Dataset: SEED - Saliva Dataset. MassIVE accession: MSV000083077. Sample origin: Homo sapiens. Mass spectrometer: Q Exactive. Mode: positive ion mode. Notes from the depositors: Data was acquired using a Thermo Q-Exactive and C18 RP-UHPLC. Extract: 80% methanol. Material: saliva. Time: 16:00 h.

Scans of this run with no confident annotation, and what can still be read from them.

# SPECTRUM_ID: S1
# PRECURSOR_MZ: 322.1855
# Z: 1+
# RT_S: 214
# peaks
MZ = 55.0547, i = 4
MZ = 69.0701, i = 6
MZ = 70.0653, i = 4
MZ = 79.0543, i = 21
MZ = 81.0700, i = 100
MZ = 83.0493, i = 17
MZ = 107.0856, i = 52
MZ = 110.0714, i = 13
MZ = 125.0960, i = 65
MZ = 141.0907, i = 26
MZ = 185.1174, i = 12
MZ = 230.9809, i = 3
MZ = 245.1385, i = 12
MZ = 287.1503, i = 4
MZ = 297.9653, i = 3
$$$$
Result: Formula candidates: C14H28NO7+ (89% of fragment height). Assuming C14H28NO7+: peaks explained: 141.0907 C8H13O2+, 125.0960 C8H13O+, 107.0856 C8H11+, 83.0493 C5H7O+, 81.0700 C6H9+, 79.0543 C6H7+. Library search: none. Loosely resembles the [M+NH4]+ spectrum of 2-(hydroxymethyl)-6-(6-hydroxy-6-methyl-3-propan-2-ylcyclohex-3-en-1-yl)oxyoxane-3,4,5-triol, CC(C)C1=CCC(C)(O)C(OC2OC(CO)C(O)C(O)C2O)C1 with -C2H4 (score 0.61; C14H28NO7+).

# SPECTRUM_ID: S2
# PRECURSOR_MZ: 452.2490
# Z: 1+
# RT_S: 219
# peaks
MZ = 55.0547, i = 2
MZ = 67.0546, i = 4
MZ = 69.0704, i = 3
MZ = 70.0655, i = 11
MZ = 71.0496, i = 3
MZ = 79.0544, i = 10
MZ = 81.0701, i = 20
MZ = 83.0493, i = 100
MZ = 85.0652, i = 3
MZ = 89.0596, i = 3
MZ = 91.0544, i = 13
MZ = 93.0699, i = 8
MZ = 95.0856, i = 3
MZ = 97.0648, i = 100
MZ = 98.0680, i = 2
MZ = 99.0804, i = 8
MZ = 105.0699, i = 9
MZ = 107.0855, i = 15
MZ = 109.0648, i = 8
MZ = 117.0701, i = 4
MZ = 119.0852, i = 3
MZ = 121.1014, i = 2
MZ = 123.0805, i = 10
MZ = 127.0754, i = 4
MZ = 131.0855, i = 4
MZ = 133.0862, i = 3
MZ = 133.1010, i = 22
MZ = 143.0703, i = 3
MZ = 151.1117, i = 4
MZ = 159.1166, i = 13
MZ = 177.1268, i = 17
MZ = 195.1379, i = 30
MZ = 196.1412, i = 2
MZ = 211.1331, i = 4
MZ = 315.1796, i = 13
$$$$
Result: Small ions: 159.1166 C12H15+, 133.1010 C10H13+, 107.0855 C8H11+, 105.0699 C8H9+, 91.0544 C7H7+, 81.0701 C6H9+, 79.0544 C6H7+, 70.0655 C4H8N+. Formula candidates: C20H38NO10+ (100% of fragment height). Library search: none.

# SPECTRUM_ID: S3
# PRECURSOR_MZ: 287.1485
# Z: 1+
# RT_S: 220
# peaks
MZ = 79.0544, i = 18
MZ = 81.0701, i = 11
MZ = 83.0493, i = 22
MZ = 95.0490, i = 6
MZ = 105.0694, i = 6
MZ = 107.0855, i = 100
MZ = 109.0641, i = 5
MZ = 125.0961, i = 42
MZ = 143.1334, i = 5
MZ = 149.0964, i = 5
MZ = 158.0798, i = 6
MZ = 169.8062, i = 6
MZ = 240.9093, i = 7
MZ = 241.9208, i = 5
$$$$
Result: Neutral losses: C6H10O5 to 125.0961, C6H12O6 to 107.0855. Peaks explained: 125.0961 C8H13O+, 107.0855 C8H11+. Ion C14H23O6+, likely [M+H]+ of C14H22O6; structure open. Confidence 0.86.

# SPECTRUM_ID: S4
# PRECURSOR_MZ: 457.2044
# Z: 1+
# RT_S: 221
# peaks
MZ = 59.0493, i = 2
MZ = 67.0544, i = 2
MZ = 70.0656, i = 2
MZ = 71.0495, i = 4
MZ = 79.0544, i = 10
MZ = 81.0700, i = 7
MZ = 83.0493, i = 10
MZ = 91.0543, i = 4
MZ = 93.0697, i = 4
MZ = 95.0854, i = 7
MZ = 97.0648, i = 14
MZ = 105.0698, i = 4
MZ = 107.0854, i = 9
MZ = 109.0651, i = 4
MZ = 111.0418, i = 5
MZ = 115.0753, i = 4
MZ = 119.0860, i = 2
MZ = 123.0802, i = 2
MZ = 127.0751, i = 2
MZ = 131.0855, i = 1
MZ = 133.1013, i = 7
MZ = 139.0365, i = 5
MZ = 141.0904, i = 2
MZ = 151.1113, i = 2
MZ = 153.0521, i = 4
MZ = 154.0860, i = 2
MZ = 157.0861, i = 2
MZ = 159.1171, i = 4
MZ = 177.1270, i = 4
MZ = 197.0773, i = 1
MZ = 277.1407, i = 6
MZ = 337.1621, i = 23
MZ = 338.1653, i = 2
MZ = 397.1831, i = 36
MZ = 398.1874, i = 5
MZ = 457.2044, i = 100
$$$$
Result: Neutral losses: C2H4O2 to 397.1831, C6H12O6 to 277.1407, C12H20O10 to 133.1013. Small ions: 133.1013 C10H13+, 107.0854 C8H11+, 105.0698 C8H9+, 95.0854 C7H11+, 93.0697 C7H9+, 81.0700 C6H9+, 79.0544 C6H7+, 71.0495 C4H7O+. Formula candidates: C20H34NaO10+ (96% of fragment height). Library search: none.

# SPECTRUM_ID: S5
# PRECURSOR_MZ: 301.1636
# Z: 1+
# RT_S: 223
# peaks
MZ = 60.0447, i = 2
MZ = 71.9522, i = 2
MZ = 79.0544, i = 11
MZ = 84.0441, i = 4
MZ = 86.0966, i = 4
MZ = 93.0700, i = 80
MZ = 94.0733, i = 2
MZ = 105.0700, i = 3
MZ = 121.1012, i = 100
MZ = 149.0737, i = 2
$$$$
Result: Neutral losses: C6H12O6 to 121.1012. Main product ions: 121.1012 C9H13+, 93.0700 C7H9+. Ion C15H25O6+, likely [M+H]+ of C15H24O6; structure open. Confidence 0.88.

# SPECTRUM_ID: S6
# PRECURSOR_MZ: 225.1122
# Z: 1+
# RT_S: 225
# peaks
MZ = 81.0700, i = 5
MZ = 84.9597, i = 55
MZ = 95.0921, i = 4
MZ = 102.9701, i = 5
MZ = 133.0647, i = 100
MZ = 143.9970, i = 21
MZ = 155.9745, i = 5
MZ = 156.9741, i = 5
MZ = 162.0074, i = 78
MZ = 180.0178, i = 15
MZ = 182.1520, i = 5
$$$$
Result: Ion C12H17O4+, likely [M+H]+ of C12H16O4; structure open. Much of the strong signal is not assigned to this ion.

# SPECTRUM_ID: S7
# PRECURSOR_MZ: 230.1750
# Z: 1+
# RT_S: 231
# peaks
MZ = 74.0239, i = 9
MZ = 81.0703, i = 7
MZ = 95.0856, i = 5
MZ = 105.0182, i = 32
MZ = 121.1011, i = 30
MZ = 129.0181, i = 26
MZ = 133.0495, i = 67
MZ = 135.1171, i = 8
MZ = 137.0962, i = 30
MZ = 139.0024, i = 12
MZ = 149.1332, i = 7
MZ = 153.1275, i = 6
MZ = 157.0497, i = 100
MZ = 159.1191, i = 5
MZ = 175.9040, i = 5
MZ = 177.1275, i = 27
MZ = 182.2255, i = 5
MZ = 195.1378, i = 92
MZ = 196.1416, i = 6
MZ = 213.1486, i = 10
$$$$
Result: Neutral losses: H2O + NH3 to 195.1378. Assigned ions: 195.1378 C12H19O2+, 137.0962 C9H13O+, 121.1011 C9H13+. Ion formula C12H24NO3+; adduct and structure open. Much of the strong signal is not assigned to this ion.

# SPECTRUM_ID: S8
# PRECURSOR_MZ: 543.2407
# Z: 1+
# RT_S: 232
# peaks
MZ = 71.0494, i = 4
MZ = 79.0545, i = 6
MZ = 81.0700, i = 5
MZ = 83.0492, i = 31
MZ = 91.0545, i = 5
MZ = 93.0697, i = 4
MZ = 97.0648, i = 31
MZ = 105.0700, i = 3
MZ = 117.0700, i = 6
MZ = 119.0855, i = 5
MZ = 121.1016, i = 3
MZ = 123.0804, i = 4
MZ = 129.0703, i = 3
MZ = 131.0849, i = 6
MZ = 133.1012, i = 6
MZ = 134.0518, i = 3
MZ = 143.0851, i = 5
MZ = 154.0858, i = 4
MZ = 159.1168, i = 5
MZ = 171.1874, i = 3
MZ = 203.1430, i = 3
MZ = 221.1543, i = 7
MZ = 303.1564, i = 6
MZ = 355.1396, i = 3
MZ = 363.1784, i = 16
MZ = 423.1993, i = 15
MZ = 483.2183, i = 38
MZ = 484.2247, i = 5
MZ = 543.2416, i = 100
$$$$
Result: Neutral losses: C2H4O2 to 483.2183, C6H12O6 to 363.1784. Ion formula probably C24H40NaO12+. Confidence 0.55.

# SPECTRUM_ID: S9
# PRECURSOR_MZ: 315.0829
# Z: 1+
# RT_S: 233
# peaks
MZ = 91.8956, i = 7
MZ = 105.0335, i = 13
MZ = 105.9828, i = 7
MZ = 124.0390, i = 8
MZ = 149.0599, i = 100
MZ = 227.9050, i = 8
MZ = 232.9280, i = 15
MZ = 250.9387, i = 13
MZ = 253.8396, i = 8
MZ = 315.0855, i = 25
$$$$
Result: [M+K]+ of C12H20O7, probably Triethyl citrate, CCOC(=O)CC(O)(CC(=O)OCC)C(=O)OCC. This ion alone may not settle the call. Confidence 0.76.

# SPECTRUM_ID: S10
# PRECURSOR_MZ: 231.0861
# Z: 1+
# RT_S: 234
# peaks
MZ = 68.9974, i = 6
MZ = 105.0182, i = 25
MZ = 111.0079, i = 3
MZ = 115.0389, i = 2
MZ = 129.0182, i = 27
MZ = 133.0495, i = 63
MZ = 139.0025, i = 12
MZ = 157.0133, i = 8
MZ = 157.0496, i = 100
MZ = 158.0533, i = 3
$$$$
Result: Peaks explained: 157.0496 C7H9O4+, 133.0495 C5H9O4+, 129.0182 C5H5O4+. Ion C10H15O6+, likely [M+H]+ of C10H14O6; structure open. Confidence 0.77.
Structure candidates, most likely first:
- 5-ethoxy-3-ethoxycarbonyl-3-hydroxy-5-oxopentanoic acid, CCOC(=O)CC(O)(CC(=O)O)C(=O)OCC as [M+H-H2O]+ (0.07)
- CCOC(=O)CC(=O)CC(=O)C(=O)OCC as [M+H]+ (in silico) (0.06)
- CCOC(=O)CC(O)(CC(=O)OCC)C(=O)O as [M+H-H2O]+ (0.05)
- not listed (0.82)

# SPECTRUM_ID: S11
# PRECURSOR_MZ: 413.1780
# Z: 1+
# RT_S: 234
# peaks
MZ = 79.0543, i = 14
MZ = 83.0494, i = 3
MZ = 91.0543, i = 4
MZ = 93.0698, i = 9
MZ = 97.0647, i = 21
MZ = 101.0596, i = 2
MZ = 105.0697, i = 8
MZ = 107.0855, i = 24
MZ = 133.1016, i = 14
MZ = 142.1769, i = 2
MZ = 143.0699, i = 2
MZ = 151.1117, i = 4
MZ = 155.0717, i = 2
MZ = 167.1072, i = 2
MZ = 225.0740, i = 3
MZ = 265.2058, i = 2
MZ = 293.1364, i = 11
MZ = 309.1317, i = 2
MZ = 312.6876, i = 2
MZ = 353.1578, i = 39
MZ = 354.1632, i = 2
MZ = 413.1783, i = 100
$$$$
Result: Neutral losses: C2H4O2 to 353.1578. Small ions: 133.1016 C10H13+, 107.0855 C8H11+, 105.0697 C8H9+, 93.0698 C7H9+, 91.0543 C7H7+, 79.0543 C6H7+. Formula candidates: C24H29O4S+ (92% of fragment height); C18H30NaO9+ (92% of fragment height). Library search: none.

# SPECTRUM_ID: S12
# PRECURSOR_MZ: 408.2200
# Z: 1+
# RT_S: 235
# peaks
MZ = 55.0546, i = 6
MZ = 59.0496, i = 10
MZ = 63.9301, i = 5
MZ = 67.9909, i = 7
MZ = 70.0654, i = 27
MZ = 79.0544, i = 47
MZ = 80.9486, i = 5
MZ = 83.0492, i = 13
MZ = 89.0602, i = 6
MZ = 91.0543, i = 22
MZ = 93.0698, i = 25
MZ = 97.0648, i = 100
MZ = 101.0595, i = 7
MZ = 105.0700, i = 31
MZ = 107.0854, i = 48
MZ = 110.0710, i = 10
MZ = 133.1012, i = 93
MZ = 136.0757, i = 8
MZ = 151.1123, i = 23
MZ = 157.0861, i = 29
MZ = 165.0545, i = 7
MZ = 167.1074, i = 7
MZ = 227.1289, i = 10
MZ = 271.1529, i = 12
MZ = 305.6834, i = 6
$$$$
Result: Small ions: 151.1123 C10H15O+, 133.1012 C10H13+, 107.0854 C8H11+, 105.0700 C8H9+, 93.0698 C7H9+, 91.0543 C7H7+, 79.0544 C6H7+, 70.0654 C4H8N+. Often a marker: 91.0543 (benzyl or tropylium), 70.0654 (proline immonium); isomers are possible. Formula candidates: C22H34NO4S+ (94% of fragment height); C18H34NO9+ (94% of fragment height). The first would be C22H33NO4S as [M+H]+. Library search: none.

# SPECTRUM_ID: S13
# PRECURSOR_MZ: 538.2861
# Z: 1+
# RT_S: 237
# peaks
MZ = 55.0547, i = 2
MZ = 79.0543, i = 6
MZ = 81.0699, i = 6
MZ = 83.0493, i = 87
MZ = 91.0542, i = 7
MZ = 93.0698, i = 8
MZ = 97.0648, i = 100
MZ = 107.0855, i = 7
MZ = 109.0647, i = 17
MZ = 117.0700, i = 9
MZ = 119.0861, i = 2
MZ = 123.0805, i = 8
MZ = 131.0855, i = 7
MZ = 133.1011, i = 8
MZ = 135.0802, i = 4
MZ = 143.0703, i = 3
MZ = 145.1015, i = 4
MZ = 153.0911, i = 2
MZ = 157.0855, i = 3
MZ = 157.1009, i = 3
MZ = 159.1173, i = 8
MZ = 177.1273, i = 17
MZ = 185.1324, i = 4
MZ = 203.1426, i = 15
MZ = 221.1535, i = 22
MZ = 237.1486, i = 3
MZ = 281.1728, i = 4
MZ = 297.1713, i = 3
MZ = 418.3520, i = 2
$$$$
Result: Small ions: 159.1173 C12H15+, 133.1011 C10H13+, 131.0855 C10H11+, 117.0700 C9H9+, 107.0855 C8H11+, 93.0698 C7H9+, 91.0542 C7H7+, 79.0543 C6H7+. Formula candidates: C24H44NO12+ (100% of fragment height). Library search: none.

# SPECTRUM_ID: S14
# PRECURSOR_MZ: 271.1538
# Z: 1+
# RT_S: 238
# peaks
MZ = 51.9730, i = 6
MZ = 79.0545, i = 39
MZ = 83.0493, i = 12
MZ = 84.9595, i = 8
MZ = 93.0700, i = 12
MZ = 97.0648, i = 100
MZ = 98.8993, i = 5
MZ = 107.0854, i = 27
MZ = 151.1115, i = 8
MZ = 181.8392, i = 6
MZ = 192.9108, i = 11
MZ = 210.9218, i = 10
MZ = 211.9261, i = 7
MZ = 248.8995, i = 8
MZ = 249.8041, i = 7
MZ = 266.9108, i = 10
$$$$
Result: Peaks explained: 97.0648 C6H9O+, 79.0545 C6H7+. Ion formula probably C14H23O5+. Confidence 0.61.
Structure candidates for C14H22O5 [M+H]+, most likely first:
- diethyl 2-methyl-2-(3-oxocyclohexyl)propanedioate, CCOC(=O)C(C)(C(=O)OCC)C1CCCC(=O)C1 (0.29)
- not listed (0.71)

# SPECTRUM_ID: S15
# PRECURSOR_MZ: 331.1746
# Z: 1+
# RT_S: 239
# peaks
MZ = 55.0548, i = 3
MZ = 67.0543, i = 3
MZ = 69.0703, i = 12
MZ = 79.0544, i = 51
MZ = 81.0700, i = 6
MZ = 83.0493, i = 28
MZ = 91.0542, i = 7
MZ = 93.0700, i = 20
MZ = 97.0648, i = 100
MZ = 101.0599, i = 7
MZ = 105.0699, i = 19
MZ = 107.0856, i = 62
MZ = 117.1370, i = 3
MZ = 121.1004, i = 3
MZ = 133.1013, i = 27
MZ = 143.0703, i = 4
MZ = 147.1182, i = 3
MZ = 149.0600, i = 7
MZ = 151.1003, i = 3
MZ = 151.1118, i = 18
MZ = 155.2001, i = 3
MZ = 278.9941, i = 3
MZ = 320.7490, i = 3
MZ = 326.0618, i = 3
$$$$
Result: Neutral losses: C6H12O6 to 151.1118. Assigned ions: 107.0856 C8H11+, 97.0648 C6H9O+, 83.0493 C5H7O+, 79.0544 C6H7+. Ion formula probably C16H27O7+. Confidence 0.65.

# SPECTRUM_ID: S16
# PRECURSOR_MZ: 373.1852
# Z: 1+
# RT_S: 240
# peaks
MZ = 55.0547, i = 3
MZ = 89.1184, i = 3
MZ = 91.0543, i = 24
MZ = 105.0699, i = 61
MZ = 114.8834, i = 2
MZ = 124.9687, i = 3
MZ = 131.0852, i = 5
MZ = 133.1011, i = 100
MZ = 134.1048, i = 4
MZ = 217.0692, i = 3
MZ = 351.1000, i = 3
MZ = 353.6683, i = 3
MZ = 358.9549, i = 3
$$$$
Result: Formula candidates: C18H29O8+ (71% of fragment height). The first would be C18H28O8 as [M+H]+. Assuming C18H29O8+: fragments: 133.1011 C10H13+, 131.0852 C10H11+, 105.0699 C8H9+, 91.0543 C7H7+. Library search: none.
